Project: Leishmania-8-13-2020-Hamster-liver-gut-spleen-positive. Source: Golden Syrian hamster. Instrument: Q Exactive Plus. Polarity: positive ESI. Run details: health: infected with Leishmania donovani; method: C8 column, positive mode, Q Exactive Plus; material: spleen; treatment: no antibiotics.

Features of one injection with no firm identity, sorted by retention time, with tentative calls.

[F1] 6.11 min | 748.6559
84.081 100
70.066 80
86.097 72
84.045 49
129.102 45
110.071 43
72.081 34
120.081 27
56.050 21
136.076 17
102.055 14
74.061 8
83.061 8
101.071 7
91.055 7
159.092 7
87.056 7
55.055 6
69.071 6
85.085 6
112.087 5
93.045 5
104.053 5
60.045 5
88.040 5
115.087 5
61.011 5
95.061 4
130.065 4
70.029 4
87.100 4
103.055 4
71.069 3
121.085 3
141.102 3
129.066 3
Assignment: Small ions: 159.092 C10H11N2+, 120.081 C8H10N+, 115.087 C5H11N2O+, 110.071 C5H8N3+, 102.055 C4H8NO2+, 101.071 C4H9N2O+, 93.045 C5H5N2+, 91.055 C7H7+, 88.040 C3H6NO2+, 87.056 C3H7N2O+, 86.097 C5H12N+, 84.081 C5H10N+, 84.045 C4H6NO+, 83.061 C4H7N2+, 74.061 C3H8NO+, 72.081 C4H10N+, 70.066 C4H8N+, 69.071 C5H9+, 60.045 C2H6NO+, 56.050 C3H6N+, 55.055 C4H7+.

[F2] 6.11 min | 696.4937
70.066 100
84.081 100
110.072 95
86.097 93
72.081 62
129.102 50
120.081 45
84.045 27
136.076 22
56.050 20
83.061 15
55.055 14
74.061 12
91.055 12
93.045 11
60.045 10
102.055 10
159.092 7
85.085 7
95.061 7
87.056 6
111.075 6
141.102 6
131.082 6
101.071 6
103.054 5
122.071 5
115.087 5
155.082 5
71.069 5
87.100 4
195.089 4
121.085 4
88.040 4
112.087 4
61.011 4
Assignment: Small ions: 159.092 C10H11N2+, 131.082 C5H11N2O2+, 122.071 C6H8N3+, 120.081 C8H10N+, 103.054 C8H7+, 102.055 C4H8NO2+, 101.071 C4H9N2O+, 95.061 C5H7N2+, 93.045 C5H5N2+, 91.055 C7H7+, 87.056 C3H7N2O+, 86.097 C5H12N+, 84.081 C5H10N+, 84.045 C4H6NO+, 83.061 C4H7N2+, 74.061 C3H8NO+, 72.081 C4H10N+, 70.066 C4H8N+, 60.045 C2H6NO+, 56.050 C3H6N+, 55.055 C4H7+.

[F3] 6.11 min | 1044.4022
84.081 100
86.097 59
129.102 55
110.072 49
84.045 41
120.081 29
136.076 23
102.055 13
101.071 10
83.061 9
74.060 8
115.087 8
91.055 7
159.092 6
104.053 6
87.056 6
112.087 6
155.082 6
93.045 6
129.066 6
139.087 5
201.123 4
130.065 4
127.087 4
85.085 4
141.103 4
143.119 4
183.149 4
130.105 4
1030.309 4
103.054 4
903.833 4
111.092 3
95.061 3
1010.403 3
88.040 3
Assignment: Small ions: 159.092 C10H11N2+, 155.082 C7H11N2O2+, 129.066 C5H9N2O2+, 120.081 C8H10N+, 115.087 C5H11N2O+, 110.072 C5H8N3+, 102.055 C4H8NO2+, 101.071 C4H9N2O+, 93.045 C5H5N2+, 91.055 C7H7+, 87.056 C3H7N2O+, 86.097 C5H12N+, 84.081 C5H10N+, 84.045 C4H6NO+, 83.061 C4H7N2+, 74.060 C3H8NO+.

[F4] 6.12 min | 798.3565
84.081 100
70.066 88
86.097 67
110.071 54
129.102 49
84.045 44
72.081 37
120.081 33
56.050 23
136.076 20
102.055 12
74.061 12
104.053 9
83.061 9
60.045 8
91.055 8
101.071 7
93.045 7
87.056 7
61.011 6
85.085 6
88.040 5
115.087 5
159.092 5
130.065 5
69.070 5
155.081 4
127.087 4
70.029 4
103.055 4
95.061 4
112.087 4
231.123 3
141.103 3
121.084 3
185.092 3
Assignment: Small ions: 159.092 C10H11N2+, 120.081 C8H10N+, 115.087 C5H11N2O+, 110.071 C5H8N3+, 102.055 C4H8NO2+, 101.071 C4H9N2O+, 93.045 C5H5N2+, 91.055 C7H7+, 88.040 C3H6NO2+, 87.056 C3H7N2O+, 86.097 C5H12N+, 84.081 C5H10N+, 84.045 C4H6NO+, 83.061 C4H7N2+, 74.061 C3H8NO+, 72.081 C4H10N+, 70.066 C4H8N+, 60.045 C2H6NO+, 56.050 C3H6N+.

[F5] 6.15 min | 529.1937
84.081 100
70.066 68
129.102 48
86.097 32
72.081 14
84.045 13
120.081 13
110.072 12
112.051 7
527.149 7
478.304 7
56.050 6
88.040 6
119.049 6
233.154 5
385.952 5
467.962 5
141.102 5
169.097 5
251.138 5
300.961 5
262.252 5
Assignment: Small ions: 120.081 C8H10N+, 88.040 C3H6NO2+, 86.097 C5H12N+, 84.081 C5H10N+, 84.045 C4H6NO+, 72.081 C4H10N+, 70.066 C4H8N+, 56.050 C3H6N+.

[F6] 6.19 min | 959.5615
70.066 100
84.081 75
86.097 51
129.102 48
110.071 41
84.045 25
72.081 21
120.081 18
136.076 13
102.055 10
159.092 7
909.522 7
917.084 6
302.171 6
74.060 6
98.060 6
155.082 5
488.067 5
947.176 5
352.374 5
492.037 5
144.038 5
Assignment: Small ions: 159.092 C10H11N2+, 120.081 C8H10N+, 110.071 C5H8N3+, 102.055 C4H8NO2+, 86.097 C5H12N+, 84.081 C5H10N+, 84.045 C4H6NO+, 74.060 C3H8NO+, 72.081 C4H10N+, 70.066 C4H8N+.

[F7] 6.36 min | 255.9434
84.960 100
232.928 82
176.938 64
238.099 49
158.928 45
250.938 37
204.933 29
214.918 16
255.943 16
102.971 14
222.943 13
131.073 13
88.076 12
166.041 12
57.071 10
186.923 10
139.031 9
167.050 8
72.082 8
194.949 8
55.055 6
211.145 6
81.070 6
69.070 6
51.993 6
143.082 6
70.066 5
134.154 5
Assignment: Reads as inorganic or metal-containing ion.

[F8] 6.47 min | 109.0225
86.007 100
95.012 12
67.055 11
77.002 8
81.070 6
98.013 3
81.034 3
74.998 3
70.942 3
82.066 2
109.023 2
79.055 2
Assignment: Unknown.
